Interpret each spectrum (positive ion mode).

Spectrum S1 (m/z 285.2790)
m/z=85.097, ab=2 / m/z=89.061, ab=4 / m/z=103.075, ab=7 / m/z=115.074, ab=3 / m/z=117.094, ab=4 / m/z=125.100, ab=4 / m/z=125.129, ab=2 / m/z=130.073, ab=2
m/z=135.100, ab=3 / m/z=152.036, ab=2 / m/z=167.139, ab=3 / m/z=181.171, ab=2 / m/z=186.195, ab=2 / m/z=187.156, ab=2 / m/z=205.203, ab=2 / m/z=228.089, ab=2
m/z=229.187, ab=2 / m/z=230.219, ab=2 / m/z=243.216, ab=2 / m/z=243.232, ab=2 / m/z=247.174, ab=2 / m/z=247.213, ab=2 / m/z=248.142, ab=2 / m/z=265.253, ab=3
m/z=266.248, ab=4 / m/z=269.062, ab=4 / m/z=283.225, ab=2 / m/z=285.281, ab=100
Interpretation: Tentative composition C18H37O2+. Retention time: 113 s.

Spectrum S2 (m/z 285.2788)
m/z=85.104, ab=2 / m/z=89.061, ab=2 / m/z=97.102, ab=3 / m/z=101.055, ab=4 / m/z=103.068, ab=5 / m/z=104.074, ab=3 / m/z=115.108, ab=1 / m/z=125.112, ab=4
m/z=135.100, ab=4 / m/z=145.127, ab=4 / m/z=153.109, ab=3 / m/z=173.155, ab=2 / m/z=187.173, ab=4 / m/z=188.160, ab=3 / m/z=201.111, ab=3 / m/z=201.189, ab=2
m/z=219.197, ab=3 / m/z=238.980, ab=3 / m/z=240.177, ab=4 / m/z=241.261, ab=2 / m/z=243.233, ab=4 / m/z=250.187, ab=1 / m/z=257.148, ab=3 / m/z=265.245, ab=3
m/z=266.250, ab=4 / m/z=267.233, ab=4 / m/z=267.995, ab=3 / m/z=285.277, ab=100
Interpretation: Tentative composition C18H37O2+. A better scan would help confirm this. Retention time: 123 s.

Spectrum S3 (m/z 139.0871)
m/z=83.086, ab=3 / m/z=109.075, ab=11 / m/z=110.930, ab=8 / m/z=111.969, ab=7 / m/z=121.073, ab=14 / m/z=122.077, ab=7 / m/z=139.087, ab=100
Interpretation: Composition C7H11N2O+; not identified further. A better scan would help confirm this. Retention time: 122 s.

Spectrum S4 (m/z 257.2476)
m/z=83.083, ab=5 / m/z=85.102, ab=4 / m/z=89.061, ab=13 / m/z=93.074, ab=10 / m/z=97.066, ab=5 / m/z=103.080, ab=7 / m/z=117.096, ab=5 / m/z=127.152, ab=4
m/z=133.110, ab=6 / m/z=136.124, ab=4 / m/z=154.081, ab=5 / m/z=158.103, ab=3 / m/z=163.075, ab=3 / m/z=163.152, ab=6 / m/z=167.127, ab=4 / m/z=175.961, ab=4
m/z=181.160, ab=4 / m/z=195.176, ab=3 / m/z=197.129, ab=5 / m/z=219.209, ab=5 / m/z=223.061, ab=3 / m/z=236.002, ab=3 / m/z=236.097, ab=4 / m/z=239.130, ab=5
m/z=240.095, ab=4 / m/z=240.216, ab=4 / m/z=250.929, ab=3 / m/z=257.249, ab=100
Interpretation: Tentative composition C16H33O2+. A better scan would help confirm this. Retention time: 114 s.

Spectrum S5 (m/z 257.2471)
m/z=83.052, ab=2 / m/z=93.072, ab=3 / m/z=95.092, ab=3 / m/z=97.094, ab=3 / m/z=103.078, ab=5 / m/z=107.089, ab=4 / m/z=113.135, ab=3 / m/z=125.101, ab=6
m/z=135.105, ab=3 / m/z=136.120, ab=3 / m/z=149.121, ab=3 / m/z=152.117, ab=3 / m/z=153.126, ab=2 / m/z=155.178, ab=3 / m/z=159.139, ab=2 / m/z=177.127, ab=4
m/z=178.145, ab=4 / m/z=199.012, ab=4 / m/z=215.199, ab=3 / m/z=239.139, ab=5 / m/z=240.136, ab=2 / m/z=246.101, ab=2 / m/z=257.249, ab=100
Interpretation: Tentative composition C16H33O2+. A better scan would help confirm this. Retention time: 115 s.

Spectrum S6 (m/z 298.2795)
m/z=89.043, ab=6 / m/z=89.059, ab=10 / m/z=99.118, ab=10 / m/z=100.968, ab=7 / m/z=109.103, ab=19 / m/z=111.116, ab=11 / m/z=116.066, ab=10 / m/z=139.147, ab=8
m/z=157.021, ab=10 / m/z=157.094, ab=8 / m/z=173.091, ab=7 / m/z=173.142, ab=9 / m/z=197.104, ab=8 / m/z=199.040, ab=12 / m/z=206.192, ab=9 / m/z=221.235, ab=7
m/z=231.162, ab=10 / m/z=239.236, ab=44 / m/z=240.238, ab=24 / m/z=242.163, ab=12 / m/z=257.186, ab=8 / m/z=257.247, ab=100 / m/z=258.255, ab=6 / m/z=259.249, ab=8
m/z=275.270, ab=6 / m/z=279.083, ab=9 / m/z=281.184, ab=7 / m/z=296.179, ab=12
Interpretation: Low-mass fragments fit 89.059 C4H9O2+. Retention time: 110 s.

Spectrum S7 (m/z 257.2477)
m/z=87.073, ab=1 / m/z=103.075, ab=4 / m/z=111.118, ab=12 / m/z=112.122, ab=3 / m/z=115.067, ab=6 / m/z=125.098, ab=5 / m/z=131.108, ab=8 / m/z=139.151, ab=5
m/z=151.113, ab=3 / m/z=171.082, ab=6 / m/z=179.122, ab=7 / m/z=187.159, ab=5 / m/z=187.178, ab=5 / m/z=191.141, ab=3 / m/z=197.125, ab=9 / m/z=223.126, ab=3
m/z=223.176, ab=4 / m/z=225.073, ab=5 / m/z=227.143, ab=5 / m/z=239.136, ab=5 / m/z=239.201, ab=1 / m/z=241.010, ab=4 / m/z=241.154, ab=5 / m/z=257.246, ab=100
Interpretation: Tentative composition C16H33O2+. A better scan would help confirm this. Retention time: 131 s.

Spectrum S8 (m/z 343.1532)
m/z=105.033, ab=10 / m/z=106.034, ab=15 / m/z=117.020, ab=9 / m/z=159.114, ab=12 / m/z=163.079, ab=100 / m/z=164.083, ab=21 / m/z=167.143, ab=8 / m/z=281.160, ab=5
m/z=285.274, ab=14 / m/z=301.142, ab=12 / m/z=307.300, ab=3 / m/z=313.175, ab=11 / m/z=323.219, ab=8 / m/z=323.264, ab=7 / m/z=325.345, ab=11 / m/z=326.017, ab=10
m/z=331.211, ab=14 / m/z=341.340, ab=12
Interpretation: Tentative composition C20H23O5+. Some main peaks are unassigned, so the spectrum may be mixed. Retention time: 112 s.

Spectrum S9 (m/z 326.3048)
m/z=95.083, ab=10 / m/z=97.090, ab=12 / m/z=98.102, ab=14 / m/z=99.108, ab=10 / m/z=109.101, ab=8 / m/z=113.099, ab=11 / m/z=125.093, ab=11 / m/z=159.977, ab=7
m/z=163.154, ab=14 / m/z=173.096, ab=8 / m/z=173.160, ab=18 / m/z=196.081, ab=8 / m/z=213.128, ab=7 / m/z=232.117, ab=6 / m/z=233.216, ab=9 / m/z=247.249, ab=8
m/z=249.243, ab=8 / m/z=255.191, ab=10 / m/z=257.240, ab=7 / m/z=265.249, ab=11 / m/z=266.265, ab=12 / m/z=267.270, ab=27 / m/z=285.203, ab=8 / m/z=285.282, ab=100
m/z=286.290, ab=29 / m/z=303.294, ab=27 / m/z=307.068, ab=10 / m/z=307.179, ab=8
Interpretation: Tentative composition C20H40NO2+. Some main peaks are unassigned, so the spectrum may be mixed. Retention time: 126 s.

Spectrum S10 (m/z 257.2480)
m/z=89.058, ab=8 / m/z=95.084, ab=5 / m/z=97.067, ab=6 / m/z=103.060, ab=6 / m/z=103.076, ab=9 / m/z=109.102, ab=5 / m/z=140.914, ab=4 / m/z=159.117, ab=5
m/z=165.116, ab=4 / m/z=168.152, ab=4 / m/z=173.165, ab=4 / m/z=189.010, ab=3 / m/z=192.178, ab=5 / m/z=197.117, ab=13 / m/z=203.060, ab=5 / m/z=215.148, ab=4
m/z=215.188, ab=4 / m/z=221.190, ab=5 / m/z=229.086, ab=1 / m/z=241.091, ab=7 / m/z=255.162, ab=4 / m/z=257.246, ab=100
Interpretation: Tentative composition C16H33O2+. A better scan would help confirm this. Retention time: 113 s.

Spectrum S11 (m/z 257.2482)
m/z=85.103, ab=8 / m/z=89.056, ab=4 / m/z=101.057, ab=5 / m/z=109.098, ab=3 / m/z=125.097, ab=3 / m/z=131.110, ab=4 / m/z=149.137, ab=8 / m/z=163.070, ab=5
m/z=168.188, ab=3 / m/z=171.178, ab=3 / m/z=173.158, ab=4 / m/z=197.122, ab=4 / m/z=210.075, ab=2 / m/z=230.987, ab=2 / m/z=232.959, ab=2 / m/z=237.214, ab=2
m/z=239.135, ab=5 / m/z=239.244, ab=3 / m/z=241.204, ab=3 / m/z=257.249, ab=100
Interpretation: Tentative composition C16H33O2+. A better scan would help confirm this. Retention time: 118 s.

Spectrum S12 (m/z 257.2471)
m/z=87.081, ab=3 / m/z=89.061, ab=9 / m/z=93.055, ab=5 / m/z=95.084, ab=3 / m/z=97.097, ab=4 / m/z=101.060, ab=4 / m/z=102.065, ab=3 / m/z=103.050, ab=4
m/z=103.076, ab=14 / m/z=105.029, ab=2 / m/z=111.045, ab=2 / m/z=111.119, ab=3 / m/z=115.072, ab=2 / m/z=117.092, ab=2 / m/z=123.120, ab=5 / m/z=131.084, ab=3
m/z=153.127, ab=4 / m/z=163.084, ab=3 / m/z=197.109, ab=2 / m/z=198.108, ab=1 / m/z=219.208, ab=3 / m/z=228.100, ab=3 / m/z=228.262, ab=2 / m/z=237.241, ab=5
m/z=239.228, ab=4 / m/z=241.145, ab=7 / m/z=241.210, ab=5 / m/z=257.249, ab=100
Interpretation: Likely formula C16H32O2 ([M+H]+, ion C16H33O2+). Retention time: 112 s.

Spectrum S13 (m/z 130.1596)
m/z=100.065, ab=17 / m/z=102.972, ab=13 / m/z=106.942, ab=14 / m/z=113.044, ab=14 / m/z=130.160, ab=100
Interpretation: Tentative composition C8H20N+. A better scan would help confirm this. Retention time: 137 s.

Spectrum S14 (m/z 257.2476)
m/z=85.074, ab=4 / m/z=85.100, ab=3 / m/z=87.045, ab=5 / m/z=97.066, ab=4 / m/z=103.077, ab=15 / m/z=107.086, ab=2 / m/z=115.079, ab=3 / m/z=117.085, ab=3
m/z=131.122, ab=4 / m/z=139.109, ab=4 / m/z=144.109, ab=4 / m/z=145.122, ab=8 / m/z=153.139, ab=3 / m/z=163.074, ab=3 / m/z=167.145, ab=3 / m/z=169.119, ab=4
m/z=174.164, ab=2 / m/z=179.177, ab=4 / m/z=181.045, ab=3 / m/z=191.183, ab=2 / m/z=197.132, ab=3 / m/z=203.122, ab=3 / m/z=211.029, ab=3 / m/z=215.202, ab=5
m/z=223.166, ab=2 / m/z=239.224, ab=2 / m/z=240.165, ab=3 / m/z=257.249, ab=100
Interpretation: Tentative composition C16H33O2+. Retention time: 137 s.

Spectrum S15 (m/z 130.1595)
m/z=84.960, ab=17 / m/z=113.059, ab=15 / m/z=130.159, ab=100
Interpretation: Composition C8H20N+; not identified further. A better scan would help confirm this. Retention time: 126 s.

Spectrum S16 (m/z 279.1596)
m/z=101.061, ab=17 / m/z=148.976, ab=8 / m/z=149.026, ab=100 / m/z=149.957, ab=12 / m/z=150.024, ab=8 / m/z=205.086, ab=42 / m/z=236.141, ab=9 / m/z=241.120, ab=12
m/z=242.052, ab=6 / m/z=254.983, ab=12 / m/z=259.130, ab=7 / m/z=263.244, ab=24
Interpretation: Tentative composition C16H23O4+. A better scan would help confirm this. Some main peaks are unassigned, so the spectrum may be mixed. Retention time: 136 s.

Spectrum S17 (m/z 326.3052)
m/z=85.093, ab=17 / m/z=97.105, ab=17 / m/z=109.101, ab=10, ion=C8H13+ / m/z=110.102, ab=17 / m/z=119.085, ab=22, ion=C9H11+ / m/z=138.137, ab=16 / m/z=149.130, ab=12 / m/z=163.135, ab=11
m/z=165.129, ab=12, ion=C11H17O+ / m/z=177.162, ab=18, ion=C13H21+ / m/z=185.138, ab=11 / m/z=191.184, ab=14 / m/z=214.181, ab=12, ion=C12H24NO2+ / m/z=244.095, ab=15 / m/z=251.237, ab=9, ion=C17H31O+ loss of C3H9NO / m/z=267.234, ab=14, ion=C17H31O2+ loss of C3H9N
m/z=267.269, ab=62, ion=C18H35O+ loss of C2H5NO / m/z=268.274, ab=24 / m/z=269.277, ab=12 / m/z=271.213, ab=18 / m/z=271.236, ab=10 / m/z=285.275, ab=100, ion=C18H37O2+ loss of C2H3N / m/z=286.284, ab=46 / m/z=289.253, ab=10
m/z=293.193, ab=10 / m/z=303.278, ab=22 / m/z=304.293, ab=10 / m/z=307.197, ab=14
Interpretation: Tentative composition C20H40NO2+. Confidence 0.85. Retention time: 128 s.
Candidates for C20H36O2 [M+NH4]+, with the chance of each: Sclareol, C=CC(C)(O)CCC1C(C)(O)CCC2C(C)(C)CCCC21C: 12% | something else: 88%

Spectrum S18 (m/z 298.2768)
m/z=85.106, ab=7 / m/z=86.099, ab=10 / m/z=89.066, ab=4 / m/z=93.076, ab=10 / m/z=107.081, ab=3 / m/z=109.103, ab=15 / m/z=111.101, ab=6 / m/z=137.138, ab=5
m/z=147.122, ab=6 / m/z=173.158, ab=6 / m/z=177.131, ab=9 / m/z=181.136, ab=6 / m/z=211.152, ab=6 / m/z=239.201, ab=13, ion=C15H27O2+ loss of C3H9N / m/z=239.243, ab=26 / m/z=240.230, ab=4
m/z=241.158, ab=4 / m/z=254.242, ab=5 / m/z=257.190, ab=5 / m/z=257.247, ab=100, ion=C16H33O2+ loss of C2H3N / m/z=258.256, ab=18 / m/z=275.259, ab=17 / m/z=282.122, ab=6 / m/z=298.280, ab=9
Interpretation: Tentative composition C18H36NO2+. A better scan would help confirm this. Confidence 0.81. Retention time: 116 s.

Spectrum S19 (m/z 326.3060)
m/z=95.086, ab=13, ion=C7H11+ / m/z=97.100, ab=10, ion=C7H13+ / m/z=98.071, ab=14 / m/z=103.079, ab=8 / m/z=109.098, ab=14 / m/z=123.113, ab=13 / m/z=127.130, ab=6 / m/z=173.087, ab=7
m/z=175.112, ab=9 / m/z=177.162, ab=9, ion=C13H21+ / m/z=185.173, ab=8 / m/z=191.192, ab=6 / m/z=197.126, ab=10 / m/z=198.113, ab=8 / m/z=209.161, ab=7 / m/z=223.206, ab=7, ion=C15H27O+
m/z=251.258, ab=6 / m/z=256.115, ab=7 / m/z=267.265, ab=10, ion=C18H35O+ loss of C2H5NO / m/z=283.239, ab=8 / m/z=284.259, ab=7, ion=C17H34NO2+ loss of C3H6 / m/z=285.226, ab=8 / m/z=285.279, ab=100, ion=C18H37O2+ loss of C2H3N / m/z=285.323, ab=8
m/z=286.280, ab=10 / m/z=303.278, ab=20 / m/z=307.250, ab=9 / m/z=309.221, ab=6
Interpretation: Tentative composition C20H40NO2+. Confidence 0.59. Retention time: 124 s.

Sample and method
Acquired on: maXis
Run type: blank
Project: Staphylococcus healthy skin isolates
MassIVE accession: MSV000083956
